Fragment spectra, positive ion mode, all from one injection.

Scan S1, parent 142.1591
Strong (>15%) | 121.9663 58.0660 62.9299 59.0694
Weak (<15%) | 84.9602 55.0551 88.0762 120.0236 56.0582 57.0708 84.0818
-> Ion formula C9H20N+; adduct and structure open. A better scan would help confirm this. Some main peaks are unassigned, so the spectrum may be mixed. RT = 6.1 min

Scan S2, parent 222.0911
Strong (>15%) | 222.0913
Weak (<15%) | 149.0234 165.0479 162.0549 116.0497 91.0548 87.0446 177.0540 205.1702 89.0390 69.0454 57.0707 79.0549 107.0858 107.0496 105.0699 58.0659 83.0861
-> Low-mass fragments fit 116.0497 C8H6N+, 107.0858 C8H11+, 107.0496 C7H7O+, 91.0548 C7H7+, 89.0390 C7H5+, 87.0446 C4H7O2+, 83.0861 C6H11+, 79.0549 C6H7+. Commonly read as 91.0548 (benzyl or tropylium), though other structures fit. RT = 6.1 min

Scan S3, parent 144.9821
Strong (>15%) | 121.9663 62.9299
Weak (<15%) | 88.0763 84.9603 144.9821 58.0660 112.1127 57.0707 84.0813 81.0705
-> Precursor loses C2H4O2 to 84.9603. RT = 6.1 min

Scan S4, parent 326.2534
Strong (>15%) | 59.0500 [C3H7O+] 117.0912 [C6H13O2+] 149.0233 71.0499 [C4H7O+] 309.2271 [C15H33O6+]
Weak (<15%) | 98.9846 57.0344 [C3H5O+] 221.0439 100.1125 175.1332 [C9H19O3+] 73.0291 [C3H5O2+]
-> [M+NH4]+ of C15H32O6; probably PPG (5), CC(O)COC(C)COC(C)COC(C)COC(C)CO or a near isomer. Likely class: Organooxygen compounds. Estimated probability 0.77. RT = 6.1 min.
Chance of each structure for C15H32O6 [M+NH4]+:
  PPG (5), CC(O)COC(C)COC(C)COC(C)COC(C)CO (0.40)
  OCCCOCCCOCCCOCCCOCCCO (0.10)
  not listed (0.50)

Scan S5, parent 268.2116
Strong (>15%) | 89.0602 [C4H9O2+ from *CCOCCO] 251.1844 133.0859 [C6H13O3+ from *CCOCCOCCO] 57.0708 [C4H9+ from *CCCC] 101.0965 [C6H13O+ from *CCOCCCC] 109.1013 [C8H13+] 67.0550 [C5H7+] 145.1220 [C8H17O2+ from *CCOCCOCCCC] 195.1223 [C8H19O5+ from *OCCOCCOCCOCCO] 55.0552 [C4H7+]
Weak (<15%) | 81.0704 [C6H9+] 114.1280 252.1890 93.0704 [C7H9+] 102.0556 95.0861 [C7H11+] 177.1125 249.1491
-> Likely Tetraethyleneglycol monobutyl ether, CCCCOCCOCCOCCOCCO (C12H26O5, [M+NH4]+). Estimated probability 0.78. RT = 6.2 min.
Chance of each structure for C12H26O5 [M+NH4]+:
  Tetraethyleneglycol monobutyl ether, CCCCOCCOCCOCCOCCO (0.78)
  not listed (0.22)

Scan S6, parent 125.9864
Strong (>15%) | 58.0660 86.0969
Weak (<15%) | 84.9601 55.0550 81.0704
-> No annotation. RT = 6.3 min

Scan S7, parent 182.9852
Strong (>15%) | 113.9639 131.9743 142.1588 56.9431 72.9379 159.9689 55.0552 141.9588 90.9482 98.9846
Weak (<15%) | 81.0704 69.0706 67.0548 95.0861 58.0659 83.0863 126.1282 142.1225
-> No confident match or formula. RT = 6.3 min

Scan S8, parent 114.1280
Strong (>15%) | 70.0659 [C4H8N+] 71.0863 [C5H11+] 53.0029 72.0451 74.0972 [C4H12N+] 70.0739
Weak (<15%) | 58.0659 [C3H8N+] 98.0967 [C6H12N+] 59.0498 55.0551 [C4H7+] 56.0584 69.0707 [C5H9+] 56.0505 [C3H6N+]
-> Tentative composition C7H16N+. Estimated probability 0.67. RT = 6.3 min

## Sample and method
Organism listed for the study: Water
Study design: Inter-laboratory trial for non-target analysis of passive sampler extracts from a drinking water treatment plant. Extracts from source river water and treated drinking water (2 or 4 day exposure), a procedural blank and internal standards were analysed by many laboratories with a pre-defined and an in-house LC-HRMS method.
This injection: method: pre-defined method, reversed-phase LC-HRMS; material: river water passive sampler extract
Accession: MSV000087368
